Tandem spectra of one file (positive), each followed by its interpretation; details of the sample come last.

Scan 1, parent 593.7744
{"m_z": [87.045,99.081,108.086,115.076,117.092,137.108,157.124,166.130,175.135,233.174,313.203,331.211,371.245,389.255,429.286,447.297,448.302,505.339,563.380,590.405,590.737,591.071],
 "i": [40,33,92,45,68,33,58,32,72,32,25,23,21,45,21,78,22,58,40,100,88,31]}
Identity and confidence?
Low-mass fragments fit 157.124 C9H17O2+, 137.108 C8H13N2+, 87.045 C4H7O2+. Retention 10.4 min.

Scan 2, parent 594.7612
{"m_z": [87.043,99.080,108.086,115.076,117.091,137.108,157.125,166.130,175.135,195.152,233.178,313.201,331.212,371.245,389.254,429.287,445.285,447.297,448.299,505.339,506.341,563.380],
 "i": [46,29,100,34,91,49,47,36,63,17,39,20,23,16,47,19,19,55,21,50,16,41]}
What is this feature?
Low-mass fragments fit 87.043 C4H7O2+. Retention 10.4 min.

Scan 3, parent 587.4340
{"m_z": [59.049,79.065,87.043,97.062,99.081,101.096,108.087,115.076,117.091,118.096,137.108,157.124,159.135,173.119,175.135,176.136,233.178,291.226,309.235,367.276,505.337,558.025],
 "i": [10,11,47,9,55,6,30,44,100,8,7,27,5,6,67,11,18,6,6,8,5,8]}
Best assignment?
Low-mass fragments fit 87.043 C4H7O2+, 59.049 C3H7O+. Retention 10.4 min.

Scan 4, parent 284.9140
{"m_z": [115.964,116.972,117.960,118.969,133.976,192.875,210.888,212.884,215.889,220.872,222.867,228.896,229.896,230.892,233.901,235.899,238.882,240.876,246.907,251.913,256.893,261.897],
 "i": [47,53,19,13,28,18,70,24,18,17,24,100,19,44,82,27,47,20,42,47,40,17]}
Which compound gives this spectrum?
Likely inorganic or metal-containing ion. Estimated probability 0.80. Retention 10.4 min.

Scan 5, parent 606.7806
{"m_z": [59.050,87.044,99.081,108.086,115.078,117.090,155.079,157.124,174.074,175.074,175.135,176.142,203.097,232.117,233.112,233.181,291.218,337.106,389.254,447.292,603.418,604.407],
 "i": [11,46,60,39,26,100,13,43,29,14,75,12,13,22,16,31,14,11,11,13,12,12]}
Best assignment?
Low-mass fragments fit 157.124 C9H17O2+, 87.044 C4H7O2+, 59.050 C3H7O+. Retention 10.6 min.

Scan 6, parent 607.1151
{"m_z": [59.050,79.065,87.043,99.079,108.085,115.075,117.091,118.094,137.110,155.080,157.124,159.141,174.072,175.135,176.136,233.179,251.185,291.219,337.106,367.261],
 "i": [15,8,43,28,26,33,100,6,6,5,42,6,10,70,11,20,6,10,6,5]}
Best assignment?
Low-mass fragments fit 87.043 C4H7O2+, 59.050 C3H7O+. Retention 10.6 min.

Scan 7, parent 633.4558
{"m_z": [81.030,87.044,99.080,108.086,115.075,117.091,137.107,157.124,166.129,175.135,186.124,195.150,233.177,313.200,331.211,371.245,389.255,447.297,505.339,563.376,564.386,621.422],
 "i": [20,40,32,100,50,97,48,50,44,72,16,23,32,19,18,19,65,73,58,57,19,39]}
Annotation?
Low-mass fragments fit 87.044 C4H7O2+. Retention 10.9 min.

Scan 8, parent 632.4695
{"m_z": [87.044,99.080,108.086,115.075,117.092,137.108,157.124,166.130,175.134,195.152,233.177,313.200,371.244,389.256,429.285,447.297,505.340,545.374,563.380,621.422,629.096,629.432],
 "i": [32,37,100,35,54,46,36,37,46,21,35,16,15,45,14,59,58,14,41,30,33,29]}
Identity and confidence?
Low-mass fragments fit 87.044 C4H7O2+. Retention 10.9 min.

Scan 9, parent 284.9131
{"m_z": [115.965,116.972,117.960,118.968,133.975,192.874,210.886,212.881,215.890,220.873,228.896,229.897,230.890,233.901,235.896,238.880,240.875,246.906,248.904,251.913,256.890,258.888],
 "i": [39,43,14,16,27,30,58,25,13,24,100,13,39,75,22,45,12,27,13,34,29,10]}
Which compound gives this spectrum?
Likely inorganic or metal-containing ion. Estimated probability 0.80. Retention 10.9 min.

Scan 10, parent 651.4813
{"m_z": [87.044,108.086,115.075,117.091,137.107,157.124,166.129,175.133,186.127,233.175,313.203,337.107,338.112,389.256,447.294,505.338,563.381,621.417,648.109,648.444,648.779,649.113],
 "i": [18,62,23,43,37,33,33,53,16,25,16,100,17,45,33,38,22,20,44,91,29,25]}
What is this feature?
Low-mass fragments fit 87.044 C4H7O2+. Retention 11.2 min.

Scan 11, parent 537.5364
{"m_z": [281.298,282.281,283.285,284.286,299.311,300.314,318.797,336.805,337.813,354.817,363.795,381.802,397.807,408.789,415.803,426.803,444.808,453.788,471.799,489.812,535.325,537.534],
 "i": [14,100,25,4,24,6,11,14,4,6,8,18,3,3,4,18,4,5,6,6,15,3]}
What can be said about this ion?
[M+H]+ of C34H68N2O2; a weak lead is N-[2-(hexadecanoylamino)ethyl]hexadecanamide, CCCCCCCCCCCCCCCC(=O)NCCNC(=O)CCCCCCCCCCCCCCC or something close to it. Retention 11.3 min.

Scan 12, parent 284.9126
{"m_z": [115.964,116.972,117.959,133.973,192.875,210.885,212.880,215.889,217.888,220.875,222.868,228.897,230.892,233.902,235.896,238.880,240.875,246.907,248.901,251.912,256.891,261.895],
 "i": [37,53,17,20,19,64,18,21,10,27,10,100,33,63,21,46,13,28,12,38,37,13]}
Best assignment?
Likely inorganic or metal-containing ion. Estimated probability 0.80. Retention 11.5 min.

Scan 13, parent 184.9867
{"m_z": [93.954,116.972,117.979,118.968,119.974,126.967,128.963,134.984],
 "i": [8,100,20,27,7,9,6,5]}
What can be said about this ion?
Likely inorganic or metal-containing ion. Estimated probability 0.80. Retention 11.6 min.

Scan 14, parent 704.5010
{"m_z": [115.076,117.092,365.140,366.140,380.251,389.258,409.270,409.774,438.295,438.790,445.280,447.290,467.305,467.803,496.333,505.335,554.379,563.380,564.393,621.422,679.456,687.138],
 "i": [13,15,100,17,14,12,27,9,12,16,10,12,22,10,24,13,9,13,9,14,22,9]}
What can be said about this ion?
Candidate ion formulas, none certain: C41H71NO6P+ (82% of fragment height). Retention 11.6 min.

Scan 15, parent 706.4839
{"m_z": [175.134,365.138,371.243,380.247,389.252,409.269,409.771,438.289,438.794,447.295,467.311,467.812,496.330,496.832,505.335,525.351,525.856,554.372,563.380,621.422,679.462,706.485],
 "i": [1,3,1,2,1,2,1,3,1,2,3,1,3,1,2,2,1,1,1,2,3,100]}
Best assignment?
Candidate ion formulas, none certain: C40H69NO7P+ (80% of fragment height). Retention 11.7 min.

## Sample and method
Organism or sample type: Homo sapiens
MS platform: maXis
Study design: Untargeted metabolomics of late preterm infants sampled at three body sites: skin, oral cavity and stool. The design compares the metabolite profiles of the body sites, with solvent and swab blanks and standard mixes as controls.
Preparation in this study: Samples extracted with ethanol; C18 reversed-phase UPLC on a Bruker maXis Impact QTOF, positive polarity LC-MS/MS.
Material: skin swab
Clinical group: healthy late preterm infant
Method: C18 RP-UPLC maXis Impact positive mode
Tags: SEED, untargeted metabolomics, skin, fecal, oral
